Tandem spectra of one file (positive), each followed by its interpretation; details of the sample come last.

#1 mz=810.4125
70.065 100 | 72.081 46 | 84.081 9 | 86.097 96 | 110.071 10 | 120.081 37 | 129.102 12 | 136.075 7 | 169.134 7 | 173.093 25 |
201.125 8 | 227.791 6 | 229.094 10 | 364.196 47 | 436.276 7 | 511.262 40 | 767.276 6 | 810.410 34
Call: Tentative composition C37H57N9NaO10+. This ion alone may not settle the call. Retention 196 s.

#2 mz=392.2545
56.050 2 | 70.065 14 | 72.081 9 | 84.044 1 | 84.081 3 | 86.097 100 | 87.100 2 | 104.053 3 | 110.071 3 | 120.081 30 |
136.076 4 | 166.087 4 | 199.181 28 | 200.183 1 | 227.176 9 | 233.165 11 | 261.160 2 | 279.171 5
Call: Peaks explained: 233.165 C14H21N2O+, 199.181 C11H23N2O+, 120.081 C8H10N+, 86.097 C5H12N+, 72.081 C4H10N+, 70.065 C4H8N+. Tentatively Leu-Phe-Ile, CCC(C)C(NC(=O)C(Cc1ccccc1)NC(=O)C(N)CC(C)C)C(=O)O or a related isomer (C21H33N3O4, [M+H]+). Retention 195 s.
Chance of each structure for C21H33N3O4 [M+H]+: Ile-Phe-Ile, CCC(C)C(N)C(=O)NC(Cc1ccccc1)C(=O)NC(C(=O)O)C(C)CC, p=0.09; Leu-Phe-Ile, CCC(C)C(NC(=O)C(Cc1ccccc1)NC(=O)C(N)CC(C)C)C(=O)O, p=0.07; Leu-Phe-Leu, CC(C)CC(N)C(=O)NC(Cc1ccccc1)C(=O)NC(CC(C)C)C(=O)O, p=0.05; Ile-Phe-Leu, CCC(C)C(N)C(=O)NC(Cc1ccccc1)C(=O)NC(CC(C)C)C(=O)O, p=0.03; other, p=0.76

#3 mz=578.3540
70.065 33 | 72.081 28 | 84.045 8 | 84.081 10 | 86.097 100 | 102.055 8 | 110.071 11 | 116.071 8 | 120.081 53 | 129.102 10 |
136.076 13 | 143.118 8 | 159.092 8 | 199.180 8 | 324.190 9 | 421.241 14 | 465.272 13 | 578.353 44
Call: C27H49N5NaO7+; most likely C27H49N5O7 as [M+Na]+. No structure assigned. This ion alone may not settle the call. Retention 203 s.

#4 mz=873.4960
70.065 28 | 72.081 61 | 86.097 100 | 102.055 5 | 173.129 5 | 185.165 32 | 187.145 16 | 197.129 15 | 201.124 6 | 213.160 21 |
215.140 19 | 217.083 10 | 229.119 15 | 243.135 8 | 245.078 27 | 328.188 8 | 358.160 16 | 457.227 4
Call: Assigned ions: 215.140 C10H19N2O3+, 213.160 C11H21N2O2+, 185.165 C10H21N2O+, 86.097 C5H12N+, 72.081 C4H10N+, 70.065 C4H8N+. Tentative composition C39H69N8O14+. Retention 198 s.

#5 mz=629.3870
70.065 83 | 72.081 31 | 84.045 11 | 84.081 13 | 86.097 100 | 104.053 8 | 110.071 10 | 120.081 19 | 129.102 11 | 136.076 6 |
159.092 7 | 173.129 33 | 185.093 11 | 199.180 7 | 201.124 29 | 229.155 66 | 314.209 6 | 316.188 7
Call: Fragments: 229.155 C11H21N2O3+, 201.124 C9H17N2O3+, 173.129 C8H17N2O2+, 86.097 C5H12N+, 72.081 C4H10N+, 70.065 C4H8N+. Tentative composition C29H53N6O9+. Retention 205 s.

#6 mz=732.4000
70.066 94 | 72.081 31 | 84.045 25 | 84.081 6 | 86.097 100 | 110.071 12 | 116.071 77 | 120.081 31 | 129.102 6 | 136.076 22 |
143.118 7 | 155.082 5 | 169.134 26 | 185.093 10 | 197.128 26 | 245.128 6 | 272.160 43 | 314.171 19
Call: Small ions: 120.081 C8H10N+, 116.071 C5H10NO2+, 86.097 C5H12N+, 72.081 C4H10N+, 70.066 C4H8N+. Commonly read as 120.081 (phenylalanine immonium), 86.097 (leucine or isoleucine immonium), 70.066 (proline immonium), though other structures fit. No formula scored well. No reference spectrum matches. Retention 207 s.

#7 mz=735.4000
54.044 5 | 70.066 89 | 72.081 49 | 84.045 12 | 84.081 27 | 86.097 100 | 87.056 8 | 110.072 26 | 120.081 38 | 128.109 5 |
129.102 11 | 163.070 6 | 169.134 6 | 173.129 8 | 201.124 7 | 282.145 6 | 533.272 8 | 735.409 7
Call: Small ions: 120.081 C8H10N+, 86.097 C5H12N+, 84.081 C5H10N+, 72.081 C4H10N+, 70.066 C4H8N+. Commonly read as 120.081 (phenylalanine immonium), 86.097 (leucine or isoleucine immonium), 84.081 (lysine or pipecolate immonium), though other structures fit. No formula scored well. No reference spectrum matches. Retention 203 s.

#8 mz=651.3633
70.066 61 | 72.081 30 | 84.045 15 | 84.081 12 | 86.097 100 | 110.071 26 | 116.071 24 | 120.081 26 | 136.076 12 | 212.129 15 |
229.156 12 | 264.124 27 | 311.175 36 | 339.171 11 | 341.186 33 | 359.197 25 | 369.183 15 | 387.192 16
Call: Fragment formulas: 341.186 C20H25N2O3+, 311.175 C19H23N2O2+, 264.124 C14H18NO4+, 86.097 C5H12N+, 72.081 C4H10N+, 70.066 C4H8N+. Tentative composition C32H51N4O10+. Retention 200 s.

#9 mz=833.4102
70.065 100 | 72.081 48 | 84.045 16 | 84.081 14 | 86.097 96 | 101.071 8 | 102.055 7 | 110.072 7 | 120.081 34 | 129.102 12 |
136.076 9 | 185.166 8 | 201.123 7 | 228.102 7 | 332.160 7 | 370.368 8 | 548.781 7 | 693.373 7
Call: Small ions: 120.081 C8H10N+, 86.097 C5H12N+, 84.045 C4H6NO+, 72.081 C4H10N+, 70.065 C4H8N+. Commonly read as 120.081 (phenylalanine immonium), 86.097 (leucine or isoleucine immonium), 84.045 (glutamate or glutamine fragment), though other structures fit. No formula scored well. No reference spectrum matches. Retention 205 s.

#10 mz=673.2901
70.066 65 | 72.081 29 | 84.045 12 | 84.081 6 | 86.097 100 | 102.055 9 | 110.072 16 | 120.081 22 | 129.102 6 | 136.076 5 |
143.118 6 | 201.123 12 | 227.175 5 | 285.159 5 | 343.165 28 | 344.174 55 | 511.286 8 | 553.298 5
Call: Small ions: 120.081 C8H10N+, 110.072 C5H8N3+, 86.097 C5H12N+, 72.081 C4H10N+, 70.066 C4H8N+. Commonly read as 120.081 (phenylalanine immonium), 110.072 (histidine immonium), 86.097 (leucine or isoleucine immonium), though other structures fit. No formula scored well. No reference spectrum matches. Retention 199 s.

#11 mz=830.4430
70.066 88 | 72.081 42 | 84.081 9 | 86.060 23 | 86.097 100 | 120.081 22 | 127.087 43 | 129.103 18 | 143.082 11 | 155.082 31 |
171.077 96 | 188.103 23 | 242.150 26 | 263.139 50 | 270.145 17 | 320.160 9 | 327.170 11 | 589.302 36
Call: Fragments: 263.139 C14H19N2O3+, 171.077 C7H11N2O3+, 127.087 C6H11N2O+, 86.097 C5H12N+, 72.081 C4H10N+, 70.066 C4H8N+. C39H60N9O11+; most likely C39H59N9O11 as [M+H]+. No structure assigned. Retention 199 s.

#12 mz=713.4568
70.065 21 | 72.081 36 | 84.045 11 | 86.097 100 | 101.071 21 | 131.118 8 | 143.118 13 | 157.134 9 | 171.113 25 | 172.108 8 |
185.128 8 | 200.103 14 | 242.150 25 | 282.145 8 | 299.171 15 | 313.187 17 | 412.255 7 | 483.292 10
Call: Fragments: 242.150 C11H20N3O3+, 171.113 C8H15N2O2+, 86.097 C5H12N+, 72.081 C4H10N+. Tentative composition C33H61N8O9+. Retention 196 s.

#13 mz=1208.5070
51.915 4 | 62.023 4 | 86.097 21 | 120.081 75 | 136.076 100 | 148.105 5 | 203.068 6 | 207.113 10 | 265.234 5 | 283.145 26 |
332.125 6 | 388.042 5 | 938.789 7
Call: Small ions: 136.076 C8H10NO+, 120.081 C8H10N+, 86.097 C5H12N+. Commonly read as 136.076 (tyrosine immonium), 120.081 (phenylalanine immonium), 86.097 (leucine or isoleucine immonium), though other structures fit. No formula scored well. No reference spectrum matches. Retention 201 s.

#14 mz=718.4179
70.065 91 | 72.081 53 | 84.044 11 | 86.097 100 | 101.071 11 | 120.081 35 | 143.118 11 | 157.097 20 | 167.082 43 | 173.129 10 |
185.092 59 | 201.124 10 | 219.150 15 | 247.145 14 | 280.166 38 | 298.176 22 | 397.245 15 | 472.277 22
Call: Assigned ions: 86.097 C5H12N+, 70.065 C4H8N+. C35H56N7O9+; most likely C35H55N7O9 as [M+H]+. No structure assigned. Retention 196 s.

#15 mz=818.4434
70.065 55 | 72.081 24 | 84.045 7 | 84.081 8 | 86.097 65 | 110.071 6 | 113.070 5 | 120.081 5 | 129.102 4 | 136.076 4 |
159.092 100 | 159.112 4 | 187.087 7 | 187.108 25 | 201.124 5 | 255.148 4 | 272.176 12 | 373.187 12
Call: Small ions: 159.092 C10H11N2+, 86.097 C5H12N+, 84.081 C5H10N+, 72.081 C4H10N+, 70.065 C4H8N+. Commonly read as 159.092 (tryptophan immonium), 86.097 (leucine or isoleucine immonium), 70.065 (proline immonium), though other structures fit. No formula scored well. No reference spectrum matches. Retention 204 s.

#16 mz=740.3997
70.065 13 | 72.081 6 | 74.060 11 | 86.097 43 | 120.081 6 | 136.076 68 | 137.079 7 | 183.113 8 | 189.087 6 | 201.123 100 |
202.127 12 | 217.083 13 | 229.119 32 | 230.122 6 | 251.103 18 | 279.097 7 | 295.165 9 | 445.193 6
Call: Small ions: 136.076 C8H10NO+, 86.097 C5H12N+, 74.060 C3H8NO+, 72.081 C4H10N+, 70.065 C4H8N+. Commonly read as 136.076 (tyrosine immonium), 86.097 (leucine or isoleucine immonium), though other structures fit. No formula scored well. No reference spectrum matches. Retention 197 s.

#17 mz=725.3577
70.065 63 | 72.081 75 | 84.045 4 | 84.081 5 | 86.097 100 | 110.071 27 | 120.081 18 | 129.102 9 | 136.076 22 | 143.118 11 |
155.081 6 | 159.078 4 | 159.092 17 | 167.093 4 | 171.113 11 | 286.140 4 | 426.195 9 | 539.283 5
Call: Small ions: 136.076 C8H10NO+, 110.071 C5H8N3+, 86.097 C5H12N+, 72.081 C4H10N+, 70.065 C4H8N+. Commonly read as 136.076 (tyrosine immonium), 110.071 (histidine immonium), 86.097 (leucine or isoleucine immonium), though other structures fit. No formula scored well. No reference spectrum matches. Retention 195 s.

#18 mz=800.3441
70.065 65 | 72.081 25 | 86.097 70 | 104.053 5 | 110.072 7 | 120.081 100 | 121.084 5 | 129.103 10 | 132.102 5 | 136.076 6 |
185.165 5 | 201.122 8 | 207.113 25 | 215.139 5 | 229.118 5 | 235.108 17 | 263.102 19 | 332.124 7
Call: Assigned ions: 120.081 C8H10N+, 86.097 C5H12N+, 70.065 C4H8N+. C37H50N7O13+; most likely C37H49N7O13 as [M+H]+. No structure assigned. Retention 200 s.

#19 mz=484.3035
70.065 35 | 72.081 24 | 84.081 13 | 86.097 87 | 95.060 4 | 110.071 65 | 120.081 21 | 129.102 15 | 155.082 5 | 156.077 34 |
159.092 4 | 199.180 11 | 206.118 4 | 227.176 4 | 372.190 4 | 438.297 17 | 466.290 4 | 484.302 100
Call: Tentative composition C24H42N3O7+. This scan alone may not settle the call. Retention 202 s.

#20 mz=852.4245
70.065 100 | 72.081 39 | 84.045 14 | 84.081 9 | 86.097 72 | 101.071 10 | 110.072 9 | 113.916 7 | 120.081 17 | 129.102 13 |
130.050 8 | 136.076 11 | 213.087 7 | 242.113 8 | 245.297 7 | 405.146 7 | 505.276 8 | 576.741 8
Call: C39H59N9NaO11+; most likely C39H59N9O11 as [M+Na]+. No structure assigned. This ion alone may not settle the call. Retention 199 s.

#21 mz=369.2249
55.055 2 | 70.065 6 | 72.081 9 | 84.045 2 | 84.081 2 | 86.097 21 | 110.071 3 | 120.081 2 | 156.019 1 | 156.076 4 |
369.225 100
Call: Small ions: 156.076 C6H10N3O2+, 110.071 C5H8N3+, 86.097 C5H12N+, 72.081 C4H10N+, 70.065 C4H8N+. Commonly read as 110.071 (histidine immonium), 86.097 (leucine or isoleucine immonium), 70.065 (proline immonium), though other structures fit. Ranked ion formulas (unconfirmed): C16H29N6O4+ (100% of fragment height). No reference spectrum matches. Retention 202 s.

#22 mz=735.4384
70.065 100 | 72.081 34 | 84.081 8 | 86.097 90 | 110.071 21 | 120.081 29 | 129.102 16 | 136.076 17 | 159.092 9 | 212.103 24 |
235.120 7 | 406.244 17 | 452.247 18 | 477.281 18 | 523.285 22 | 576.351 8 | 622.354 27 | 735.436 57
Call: Small ions: 120.081 C8H10N+, 110.071 C5H8N3+, 86.097 C5H12N+, 72.081 C4H10N+, 70.065 C4H8N+. Commonly read as 120.081 (phenylalanine immonium), 110.071 (histidine immonium), 86.097 (leucine or isoleucine immonium), though other structures fit. No formula scored well. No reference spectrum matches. Retention 196 s.

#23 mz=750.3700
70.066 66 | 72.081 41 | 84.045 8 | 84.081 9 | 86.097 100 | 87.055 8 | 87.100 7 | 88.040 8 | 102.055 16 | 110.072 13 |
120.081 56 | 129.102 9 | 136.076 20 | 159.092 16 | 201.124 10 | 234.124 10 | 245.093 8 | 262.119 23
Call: Small ions: 136.076 C8H10NO+, 120.081 C8H10N+, 86.097 C5H12N+, 72.081 C4H10N+, 70.066 C4H8N+. Commonly read as 136.076 (tyrosine immonium), 120.081 (phenylalanine immonium), 86.097 (leucine or isoleucine immonium), though other structures fit. No formula scored well. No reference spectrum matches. Retention 201 s.

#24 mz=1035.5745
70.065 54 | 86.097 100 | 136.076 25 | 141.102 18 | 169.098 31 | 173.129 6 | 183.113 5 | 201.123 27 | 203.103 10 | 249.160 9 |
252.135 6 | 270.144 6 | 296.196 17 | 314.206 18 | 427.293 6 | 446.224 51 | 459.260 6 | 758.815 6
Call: Peaks explained: 86.097 C5H12N+, 70.065 C4H8N+. C48H79N10O15+; most likely C48H78N10O15 as [M+H]+. No structure assigned. Retention 197 s.

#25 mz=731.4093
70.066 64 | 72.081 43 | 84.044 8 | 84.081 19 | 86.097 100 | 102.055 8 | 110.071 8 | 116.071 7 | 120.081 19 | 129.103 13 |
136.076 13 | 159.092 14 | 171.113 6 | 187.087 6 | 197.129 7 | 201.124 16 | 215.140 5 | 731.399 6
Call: Tentatively CC(C)CC(N)C(=O)N1CCCC1C(=O)NC(Cc1ccccc1)C(=O)NC(CC(N)=O)C(=O)NC(CCC(N)=O)C(=O)NC(CC(C)C)C(=O)O or a related isomer (C35H54N8O9, [M+H]+). Likely class: Polypeptides. This scan alone may not settle the call. Retention 199 s.
Chance of each structure for C35H54N8O9 [M+H]+: CC(C)CC(N)C(=O)N1CCCC1C(=O)NC(Cc1ccccc1)C(=O)NC(CC(N)=O)C(=O)NC(CCC(N)=O)C(=O)NC(CC(C)C)C(=O)O, p=0.22; other, p=0.78

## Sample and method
Species: Mus musculus
Mass spectrometer: Q Exactive
Run details: method: reverse phase C18, positive ESI, Q Exactive; material: colon; extract: methanol-water (1:1)
Project: ABX 3D Mouse Plates 1-16
Tags: 3DMouse
